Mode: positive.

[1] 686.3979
BIG PEAKS [> 30 %]: 686.3977 [C33H52N9O7+ (precursor)]
MID-SIZE PEAKS [5–30 %]: 669.3741 [C33H49N8O7+ loss of NH3], 573.3136, 230.1137, 229.1544 [C11H21N2O3+], 215.1372
SMALL PEAKS [≤ 5 %]: 670.3749, 574.3190, 556.2927, 441.2213, 413.2329, 371.2294, 356.2148, 341.1827, 270.1864 [C7H24N7O4+], 243.1328, 230.1571, 197.1269 [C10H17N2O2+], 197.1059 [C13H13N2+], 187.1437 [C9H19N2O2+], 169.1096, 157.1102
Tentatively CCC(C)C(NC(=O)C1CCCN1C(=O)C(Cc1ccccc1)NC(=O)C1CCCN1C(=O)CNC(=O)C(N)CCCNC(=N)N)C(=O)O or a related isomer (C33H51N9O7, [M+H]+). Likely class: Polypeptides. Retention 4.0 min.
Candidates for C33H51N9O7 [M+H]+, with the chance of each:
CCC(C)C(NC(=O)C1CCCN1C(=O)C(Cc1ccccc1)NC(=O)C1CCCN1C(=O)CNC(=O)C(N)CCCNC(=N)N)C(=O)O 0.41
CC(C)CC(NC(=O)C1CCCN1C(=O)C(Cc1ccccc1)NC(=O)C1CCCN1C(=O)CNC(=O)C(N)CCCNC(=N)N)C(=O)O (in silico) 0.03
none of these 0.56

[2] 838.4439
BIG PEAKS [> 30 %]: 838.4451 [C41H60N9O10+ (precursor)], 609.3401, 594.3241, 365.2187, 337.2235, 230.1135
MID-SIZE PEAKS [5–30 %]: 741.3937 [C36H53N8O9+ loss of C5H7NO], 610.3416, 596.3301, 595.3295, 581.3450, 577.3011, 440.2496, 399.2026, 366.2204, 338.2258, 252.1341 [C12H18N3O3+], 245.1283, 217.1333 [C13H17N2O+], 183.1484 [C10H19N2O+], 155.0807 [C7H11N2O2+]
SMALL PEAKS [≤ 5 %]: 512.2869
Tentatively CCC(C)C(NC(=O)C1CCCN1C(=O)CNC(=O)C1CCCN1C(=O)C(Cc1ccccc1)NC(=O)C1CCCN1)C(=O)N1CCCC1C(=O)NC(CC(N)=O)C(=O)O or a related isomer (C41H59N9O10, [M+H]+). Retention 4.0 min.
Candidates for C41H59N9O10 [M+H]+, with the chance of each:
CCC(C)C(NC(=O)C1CCCN1C(=O)CNC(=O)C1CCCN1C(=O)C(Cc1ccccc1)NC(=O)C1CCCN1)C(=O)N1CCCC1C(=O)NC(CC(N)=O)C(=O)O 0.52
CC(C)CC(NC(=O)C1CCCN1C(=O)CNC(=O)C1CCCN1C(=O)C(Cc1ccccc1)NC(=O)C1CCCN1)C(=O)N1CCCC1C(=O)NC(CC(N)=O)C(=O)O (in silico) 0.05
none of these 0.43

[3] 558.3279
BIG PEAKS [> 30 %]: 360.1904 [C19H26N3O4+], 263.1382 [C14H19N2O3+]
MID-SIZE PEAKS [5–30 %]: 361.1934, 264.1411, 199.1435 [C10H19N2O2+], 171.1483 [C9H19N2O+]
SMALL PEAKS [≤ 5 %]: 362.1971, 195.1120 [C10H15N2O2+], 126.0534
[M+H]+ of C29H43N5O6; probably CC(C)C(N)C(=O)NC(C(=O)N1CCCC1C(=O)N1CCCC1C(=O)NC(Cc1ccccc1)C(=O)O)C(C)C or a near isomer. Likely class: Polypeptides. Retention 4.1 min.
Candidates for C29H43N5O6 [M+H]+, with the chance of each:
CC(C)C(N)C(=O)NC(C(=O)N1CCCC1C(=O)N1CCCC1C(=O)NC(Cc1ccccc1)C(=O)O)C(C)C 0.78
none of these 0.22

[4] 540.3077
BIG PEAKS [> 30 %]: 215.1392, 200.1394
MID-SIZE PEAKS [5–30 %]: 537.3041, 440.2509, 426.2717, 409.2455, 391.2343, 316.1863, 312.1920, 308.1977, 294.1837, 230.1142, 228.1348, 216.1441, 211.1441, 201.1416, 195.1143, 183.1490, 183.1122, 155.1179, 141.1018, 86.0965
Small ions: 155.1179 C8H15N2O+, 86.0965 C5H12N+. Retention 4.1 min.

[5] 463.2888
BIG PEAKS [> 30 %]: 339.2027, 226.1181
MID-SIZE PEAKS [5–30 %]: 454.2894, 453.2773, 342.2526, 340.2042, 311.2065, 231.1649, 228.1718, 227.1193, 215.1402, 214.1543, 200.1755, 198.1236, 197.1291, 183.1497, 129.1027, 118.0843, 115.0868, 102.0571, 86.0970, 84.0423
Small ions: 129.1027 C6H13N2O+, 118.0843 C5H12NO2+, 115.0868 C5H11N2O+, 86.0970 C5H12N+. Retention 4.1 min.

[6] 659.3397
BIG PEAKS [> 30 %]: 659.3381 [C32H47N6O9+ (precursor)], 344.1800 [C15H26N3O6+], 227.1024, 169.0982
MID-SIZE PEAKS [5–30 %]: 588.3072, 491.2508, 345.1850, 342.1848, 341.1813, 316.1673, 298.1521, 269.1104, 247.1282, 245.1310 [C19H17+], 244.1279 [C10H18N3O4+], 235.1149, 229.1512, 229.1177, 217.1356, 199.1073 [C9H15N2O3+], 141.1024 [C7H13N2O+], 120.0802 [C8H10N+]
C32H47N6O9+; most likely C32H46N6O9 as [M+H]+. No structure assigned. Retention 4.2 min.
Candidates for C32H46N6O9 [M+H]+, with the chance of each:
CC(N)C(=O)N1CCCC1C(=O)NC(Cc1ccccc1)C(=O)N1CCCC1C(=O)NC(CCC(=O)O)C(=O)NC(C(=O)O)C(C)C (in silico) 0.13
none of these 0.87

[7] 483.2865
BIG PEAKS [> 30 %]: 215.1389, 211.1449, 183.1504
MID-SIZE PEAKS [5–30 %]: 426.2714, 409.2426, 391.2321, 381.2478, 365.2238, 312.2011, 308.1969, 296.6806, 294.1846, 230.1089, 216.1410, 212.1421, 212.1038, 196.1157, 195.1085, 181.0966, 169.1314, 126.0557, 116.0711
Small ions: 126.0557 C6H8NO2+, 116.0711 C5H10NO2+. Retention 4.2 min.

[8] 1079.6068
BIG PEAKS [> 30 %]: 1079.6123 [C49H83N12O15+ (precursor)], 853.4844, 852.4850
MID-SIZE PEAKS [5–30 %]: 1061.6002 [C49H81N12O14+ loss of H2O], 867.4761, 866.4751, 865.4789, 854.4875, 765.4236, 764.4335, 639.3561, 638.3505, 636.3664, 537.3069, 409.2433, 308.1960 [C16H26N3O3+], 228.1339 [C10H18N3O3+]
SMALL PEAKS [≤ 5 %]: 620.3370, 545.2946, 535.3160, 325.1891, 215.1384 [C10H19N2O3+]
Tentatively CCC(C)C(NC(=O)C(N)CC(N)=O)C(=O)N1CCCC1C(=O)N1CCCC1C(=O)NC(CC(C)C)C(=O)NC(C(=O)NC(CCC(N)=O)C(=O)NC(C(=O)N1CCCC1C(=O)NC(C(=O)O)C(C)C)C(C)O)C(C)O or a related isomer (C49H82N12O15, [M+H]+). Likely class: Polypeptides. Retention 4.2 min.
Candidates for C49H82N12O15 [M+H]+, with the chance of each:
CCC(C)C(NC(=O)C(N)CC(N)=O)C(=O)N1CCCC1C(=O)N1CCCC1C(=O)NC(CC(C)C)C(=O)NC(C(=O)NC(CCC(N)=O)C(=O)NC(C(=O)N1CCCC1C(=O)NC(C(=O)O)C(C)C)C(C)O)C(C)O 0.34
CC(C)CC(NC(=O)C1CCCN1C(=O)C1CCCN1C(=O)C(CC(C)C)NC(=O)C(N)CC(N)=O)C(=O)NC(C(=O)NC(CCC(N)=O)C(=O)NC(C(=O)N1CCCC1C(=O)NC(C(=O)O)C(C)C)C(C)O)C(C)O (in silico) 0.03
none of these 0.63

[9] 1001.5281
BIG PEAKS [> 30 %]: 1001.5296 [C47H73N10O14+ (precursor)], 787.3972, 730.3769, 617.2950, 581.3656, 421.1711
MID-SIZE PEAKS [5–30 %]: 788.4010, 731.3795, 710.4106, 702.3760, 582.3685, 518.2286, 422.1745, 385.2433, 367.2333, 310.2104, 292.1275, 272.1604, 215.1396 [C10H19N2O3+], 197.1288 [C10H17N2O2+], 169.1318 [C9H17N2O+], 136.0753 [C8H10NO+]
C47H73N10O14+; most likely C47H72N10O14 as [M+H]+. No structure assigned. Likely class: Carboxylic acids and derivatives. Retention 4.2 min.
Candidates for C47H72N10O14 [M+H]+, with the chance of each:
CC(C)CC(NC(=O)C(NC(=O)C1CCCN1C(=O)C(CCC(=O)O)NC(=O)C(CCC(N)=O)NC(=O)C(N)Cc1ccc(O)cc1)C(C)C)C(=O)NCC(=O)N1CCCC1C(=O)NC(C(=O)O)C(C)C 0.43
none of these 0.57

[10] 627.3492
BIG PEAKS [> 30 %]: 383.2281, 286.1755 [C13H24N3O4+], 229.1540 [C11H21N2O3+]
MID-SIZE PEAKS [5–30 %]: 627.3483 [C32H47N6O7+ (precursor)], 624.0326, 530.2972, 384.2308, 337.2200, 270.1457, 252.1327 [C12H18N3O3+], 245.1274 [C14H17N2O2+], 230.1554, 217.1318 [C13H17N2O+], 155.0808 [C7H11N2O2+]
SMALL PEAKS [≤ 5 %]: 399.2004 [C21H27N4O4+], 365.2161, 360.1932, 302.1535, 287.1776, 218.1366, 183.1494 [C10H19N2O+], 127.0873
[M+H]+ of C32H46N6O7; probably Isoleucine, L-prolyl-phenylalanyl-prolylglycyl-prolyl-, CCC(C)C(NC(=O)C1CCCN1C(=O)CNC(=O)C1CCCN1C(=O)C(Cc1ccccc1)NC(=O)C1CCCN1)C(=O)O or a near isomer. Likely class: Polypeptides. Retention 4.3 min.
Candidates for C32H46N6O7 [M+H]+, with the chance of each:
Isoleucine, L-prolyl-phenylalanyl-prolylglycyl-prolyl-, CCC(C)C(NC(=O)C1CCCN1C(=O)CNC(=O)C1CCCN1C(=O)C(Cc1ccccc1)NC(=O)C1CCCN1)C(=O)O 0.71
CC(C)CC(NC(=O)C1CCCN1C(=O)CNC(=O)C1CCCN1C(=O)C(Cc1ccccc1)NC(=O)C1CCCN1)C(=O)O (in silico) 0.03
none of these 0.26

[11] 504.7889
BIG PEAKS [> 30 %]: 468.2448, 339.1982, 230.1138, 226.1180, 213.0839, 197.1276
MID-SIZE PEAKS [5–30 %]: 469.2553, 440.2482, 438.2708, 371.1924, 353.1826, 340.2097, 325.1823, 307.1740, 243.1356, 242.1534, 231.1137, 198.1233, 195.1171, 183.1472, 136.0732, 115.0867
Small ions: 115.0867 C5H11N2O+. Retention 4.3 min.

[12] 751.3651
BIG PEAKS [> 30 %]: 751.3655 [C38H51N6O10+ (precursor)], 489.2327, 326.1699 [C15H24N3O5+], 263.1379 [C14H19N2O3+], 261.1231 [C14H17N2O3+], 233.1275 [C13H17N2O2+]
MID-SIZE PEAKS [5–30 %]: 622.0314, 588.3024, 490.2360, 461.2406, 392.1786, 374.1762, 360.1903 [C19H26N3O4+], 343.1973, 342.1829, 327.1737, 264.1440, 209.0923 [C10H13N2O3+], 197.1269 [C10H17N2O2+], 169.1319 [C9H17N2O+], 166.0846 [C9H12NO2+], 136.0733
[M+H]+ of C38H50N6O10; probably CC(C)C(NC(=O)C1CCCN1C(=O)C(N)Cc1ccc(O)cc1)C(=O)NC(CCC(=O)O)C(=O)N1CCCC1C(=O)NC(Cc1ccccc1)C(=O)O or a near isomer. Likely class: Carboxylic acids and derivatives. Retention 4.3 min.
Candidates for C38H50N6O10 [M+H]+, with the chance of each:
CC(C)C(NC(=O)C1CCCN1C(=O)C(N)Cc1ccc(O)cc1)C(=O)NC(CCC(=O)O)C(=O)N1CCCC1C(=O)NC(Cc1ccccc1)C(=O)O 0.77
none of these 0.23

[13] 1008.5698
BIG PEAKS [> 30 %]: 1008.5673 [C46H78N11O14+ (precursor)], 780.4690, 779.4645, 681.4044, 680.3948, 567.3135
MID-SIZE PEAKS [5–30 %]: 1006.4685, 781.4773, 752.4658, 751.4668, 666.3855, 652.3974, 581.3289, 568.3128, 468.2414, 455.2834, 438.2733, 339.2029, 325.1859, 230.1167 [C14H16NO2+], 226.1175 [C10H16N3O3+], 214.1188
Tentatively CCC(C)C(NC(=O)C(CCC(=O)O)NC(=O)C(CC(C)C)NC(=O)C(CCC(N)=O)NC(=O)C1CCCN1C(=O)C(N)C(C)C)C(=O)NC(C(=O)N1CCCC1C(=O)NC(CC(N)=O)C(=O)O)C(C)C or a related isomer (C46H77N11O14, [M+H]+). Retention 4.3 min.
Candidates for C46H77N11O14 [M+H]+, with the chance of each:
CCC(C)C(NC(=O)C(CCC(=O)O)NC(=O)C(CC(C)C)NC(=O)C(CCC(N)=O)NC(=O)C1CCCN1C(=O)C(N)C(C)C)C(=O)NC(C(=O)N1CCCC1C(=O)NC(CC(N)=O)C(=O)O)C(C)C 0.61
none of these 0.39

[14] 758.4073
BIG PEAKS [> 30 %]: 588.3015, 344.1807
MID-SIZE PEAKS [5–30 %]: 758.4075 [C37H56N7O10+ (precursor)], 589.3049, 491.2489, 387.2403, 345.1833, 268.1641 [C13H22N3O3+], 245.1274 [C14H17N2O2+], 229.1182, 227.1015, 217.1330 [C13H17N2O+], 199.1070 [C9H15N2O3+]
SMALL PEAKS [≤ 5 %]: 659.3383, 471.2259, 415.2328, 346.1835, 326.1708, 316.1642, 247.1273, 246.1302, 171.1125
C37H56N7O10+; most likely C37H55N7O10 as [M+H]+. No structure assigned. Likely class: Carboxylic acids and derivatives. Retention 4.3 min.
Candidates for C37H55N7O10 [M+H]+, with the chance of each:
CC(NC(=O)C(N)C(C)C)C(=O)N1CCCC1C(=O)NC(Cc1ccccc1)C(=O)N1CCCC1C(=O)NC(CCC(=O)O)C(=O)NC(C(=O)O)C(C)C (in silico) 0.22
none of these 0.78

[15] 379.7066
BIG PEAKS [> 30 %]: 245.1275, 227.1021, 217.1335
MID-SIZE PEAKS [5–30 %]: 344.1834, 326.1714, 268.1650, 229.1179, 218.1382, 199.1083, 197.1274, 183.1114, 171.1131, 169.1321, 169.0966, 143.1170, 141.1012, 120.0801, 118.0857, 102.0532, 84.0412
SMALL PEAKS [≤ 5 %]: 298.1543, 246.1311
Small ions: 120.0801 C8H10N+, 118.0857 C5H12NO2+, 102.0532 C4H8NO2+. Often a marker: 120.0801 (phenylalanine immonium); isomers are possible. Retention 4.3 min.

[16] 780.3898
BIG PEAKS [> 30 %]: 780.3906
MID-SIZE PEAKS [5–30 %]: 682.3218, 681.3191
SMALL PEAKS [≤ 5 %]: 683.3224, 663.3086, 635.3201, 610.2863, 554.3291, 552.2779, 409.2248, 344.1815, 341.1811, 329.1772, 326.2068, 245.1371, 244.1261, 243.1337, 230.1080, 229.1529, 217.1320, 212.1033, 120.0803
C37H55N7NaO10+; most likely C37H55N7O10 as [M+Na]+. No structure assigned. Another ion of the same compound would help confirm this. Retention 4.3 min.

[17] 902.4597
BIG PEAKS [> 30 %]: 902.4623 [C42H64N9O13+ (precursor)], 440.2507, 229.1544 [C11H21N2O3+], 212.1025 [C9H14N3O3+]
MID-SIZE PEAKS [5–30 %]: 675.3179, 674.3116, 560.2758, 463.2149, 447.1843, 441.2540, 435.2245, 423.2210, 350.1337, 332.1224, 230.1579
SMALL PEAKS [≤ 5 %]: 657.2996, 561.2318, 351.1379, 343.1949, 309.1485, 213.1035, 184.1073
Tentatively CCC(C)C(NC(=O)C1CCCN1C(=O)C(CC(N)=O)NC(=O)C1CCCN1C(=O)C(NC(=O)C(CC(=O)O)NC(=O)C(CO)NC(=O)C(N)Cc1ccccc1)C(C)CC)C(=O)O or a related isomer (C42H63N9O13, [M+H]+). Likely class: Peptidomimetics. Retention 4.3 min.
Candidates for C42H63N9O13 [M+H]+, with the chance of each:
CCC(C)C(NC(=O)C1CCCN1C(=O)C(CC(N)=O)NC(=O)C1CCCN1C(=O)C(NC(=O)C(CC(=O)O)NC(=O)C(CO)NC(=O)C(N)Cc1ccccc1)C(C)CC)C(=O)O 0.28
none of these 0.72

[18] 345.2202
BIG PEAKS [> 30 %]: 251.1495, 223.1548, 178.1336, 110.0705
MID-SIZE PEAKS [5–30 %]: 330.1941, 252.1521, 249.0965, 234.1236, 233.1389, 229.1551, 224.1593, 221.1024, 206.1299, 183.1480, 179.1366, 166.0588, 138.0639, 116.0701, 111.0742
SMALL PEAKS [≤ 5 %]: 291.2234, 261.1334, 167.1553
Reads as magnesium adduct ion (MgC13H34N2O5Na+). Retention 4.4 min.

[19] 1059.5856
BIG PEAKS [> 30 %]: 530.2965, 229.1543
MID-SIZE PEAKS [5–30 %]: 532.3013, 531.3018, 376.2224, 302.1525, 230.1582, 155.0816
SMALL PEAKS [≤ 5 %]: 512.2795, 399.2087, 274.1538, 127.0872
The ion is C54H79N10O12+. Retention 4.4 min.

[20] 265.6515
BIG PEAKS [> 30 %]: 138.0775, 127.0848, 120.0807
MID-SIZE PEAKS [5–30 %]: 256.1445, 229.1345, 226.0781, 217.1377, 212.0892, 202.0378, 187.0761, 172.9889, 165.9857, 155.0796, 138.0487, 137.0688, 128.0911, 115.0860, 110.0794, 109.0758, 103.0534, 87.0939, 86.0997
No confident match or formula. Retention 4.4 min.

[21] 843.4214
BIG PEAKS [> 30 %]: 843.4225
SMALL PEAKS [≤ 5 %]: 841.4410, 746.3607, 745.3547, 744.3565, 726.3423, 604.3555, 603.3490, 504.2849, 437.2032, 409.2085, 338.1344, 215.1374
C38H60N8NaO12+; most likely C38H60N8O12 as [M+Na]+. No structure assigned. Another ion of the same compound would help confirm this. Retention 4.4 min.

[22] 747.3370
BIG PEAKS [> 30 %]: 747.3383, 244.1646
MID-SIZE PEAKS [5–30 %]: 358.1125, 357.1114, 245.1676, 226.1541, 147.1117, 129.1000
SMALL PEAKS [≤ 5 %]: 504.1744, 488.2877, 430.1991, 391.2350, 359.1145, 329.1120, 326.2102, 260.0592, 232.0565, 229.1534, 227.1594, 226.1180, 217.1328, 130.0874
Not annotated. Retention 4.4 min.

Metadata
Organism or sample type: Staphylococcus aureus
MS platform: impact
Study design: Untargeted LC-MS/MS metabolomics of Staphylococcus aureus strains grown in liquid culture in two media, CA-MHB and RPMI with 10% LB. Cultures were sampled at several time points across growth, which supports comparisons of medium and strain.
Sample metadata: strain: TCH1516; method: positive polarity, MS2; medium: RPMI + 10% LB; time: 3.0 h
Dataset: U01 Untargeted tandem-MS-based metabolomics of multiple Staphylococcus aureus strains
